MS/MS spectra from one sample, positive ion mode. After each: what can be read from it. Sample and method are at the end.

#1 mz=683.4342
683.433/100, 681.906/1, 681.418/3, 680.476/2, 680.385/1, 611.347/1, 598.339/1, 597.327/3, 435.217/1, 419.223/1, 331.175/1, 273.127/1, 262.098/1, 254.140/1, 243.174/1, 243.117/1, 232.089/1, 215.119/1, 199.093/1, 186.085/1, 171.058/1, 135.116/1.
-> Best ion formula, uncertain: C35H64NaO11+. This ion alone may not settle the call. Retention time: 371 s.

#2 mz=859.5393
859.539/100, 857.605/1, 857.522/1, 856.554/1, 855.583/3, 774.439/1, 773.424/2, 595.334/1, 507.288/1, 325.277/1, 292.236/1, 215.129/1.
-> Best ion formula, uncertain: C43H80NaO15+. A better scan would help confirm this. Retention time: 372 s.

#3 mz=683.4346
683.434/100 <C37H63O11+ (precursor)>, 681.422/1, 680.482/1, 611.338/1 <C32H51O11+ loss of C5H12>, 598.322/1, 597.324/3 <C31H49O11+ loss of C6H14>, 331.173/1, 307.260/1, 243.120/1, 171.065/1 <C8H11O4+>, 89.060/1.
-> Tentatively Dereplicator Identification - 26-deoxylaidlomycin, CCC(=O)OC(C(C)C(=O)O)C(C)C1OC2(CCC(C)(C3CCC(C)(C4OC(C5OC(C)(O)C(C)CC5C)CC4C)O3)O2)CC(O)C1C (C37H62O11, [M+H]+). A better scan would help confirm this. Retention time: 372 s.
Chance of each structure for C37H62O11 [M+H]+: Dereplicator Identification - 26-deoxylaidlomycin, CCC(=O)OC(C(C)C(=O)O)C(C)C1OC2(CCC(C)(C3CCC(C)(C4OC(C5OC(C)(O)C(C)CC5C)CC4C)O3)O2)CC(O)C1C, p=63%; not listed, p=37%

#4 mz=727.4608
727.460/100 <C39H67O12+ (precursor)>, 725.439/1, 724.514/1, 724.469/1, 655.361/1, 642.355/1, 641.351/4 <C33H53O12+ loss of C6H14>, 435.218/1, 391.195/1 <C18H31O9+>, 287.149/1 <C14H23O6+>, 271.149/1 <C21H19+>, 215.086/1 <C17H11+>, 199.093/1, 171.064/1 <C8H11O4+>.
-> Best ion formula, uncertain: C39H67O12+. A better scan would help confirm this. Retention time: 372 s.

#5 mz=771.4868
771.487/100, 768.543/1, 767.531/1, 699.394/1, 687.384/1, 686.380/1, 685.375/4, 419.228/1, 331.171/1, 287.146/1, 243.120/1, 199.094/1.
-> Best ion formula, uncertain: C41H71O13+. A better scan would help confirm this. Retention time: 372 s.

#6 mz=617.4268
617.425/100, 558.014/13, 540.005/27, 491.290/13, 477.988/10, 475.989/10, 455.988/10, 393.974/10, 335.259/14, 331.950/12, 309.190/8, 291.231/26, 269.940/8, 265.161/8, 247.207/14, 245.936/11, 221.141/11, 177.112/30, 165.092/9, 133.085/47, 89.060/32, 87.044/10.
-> [M+H]+ of C33H60O10: Nonoxynol-9, CCCCCCCCCc1ccc(OCCOCCOCCOCCOCCOCCOCCOCCOCCO)cc1, or an isomer much like it. Retention time: 375 s.

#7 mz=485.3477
485.346/100, 361.210/5, 360.207/13, 359.207/71 <C18H31O7+ loss of C9H18>, 335.259/11 <C21H35O3+ loss of C6H14O4>, 292.234/8, 291.232/29 <C19H31O2+ loss of C8H18O5>, 271.153/8 <C14H23O5+>, 265.168/5, 253.142/5 <C14H21O4+>, 248.210/5, 247.208/19, 209.114/8, 178.116/4, 177.114/25, 165.090/13 <C10H13O2+>, 163.110/6, 133.087/25, 127.148/5 <C9H19+>, 121.065/20 <C8H9O+>, 89.060/25, 85.102/9.
-> Tentatively CCCCCCCCCc1ccc(OCCOCCOCCOCCOCCOCCO)cc1 or a related isomer (C27H48O7, [M+H]+). Class: Benzene and substituted derivatives. Retention time: 377 s.
Chance of each structure for C27H48O7 [M+H]+: CCCCCCCCCc1ccc(OCCOCCOCCOCCOCCOCCO)cc1, p=11%; CCCCCCC(C)(C)c1ccc(OCCOCCOCCOCCOCCOCCO)cc1, p=11%; not listed, p=78%

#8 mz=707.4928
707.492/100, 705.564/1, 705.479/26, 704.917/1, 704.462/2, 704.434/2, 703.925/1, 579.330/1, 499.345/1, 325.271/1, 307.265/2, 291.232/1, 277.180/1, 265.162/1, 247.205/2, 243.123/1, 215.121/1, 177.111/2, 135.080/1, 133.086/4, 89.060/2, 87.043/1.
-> Best ion formula, uncertain: C46H69NaO2P+. A better scan would help confirm this. Retention time: 379 s.
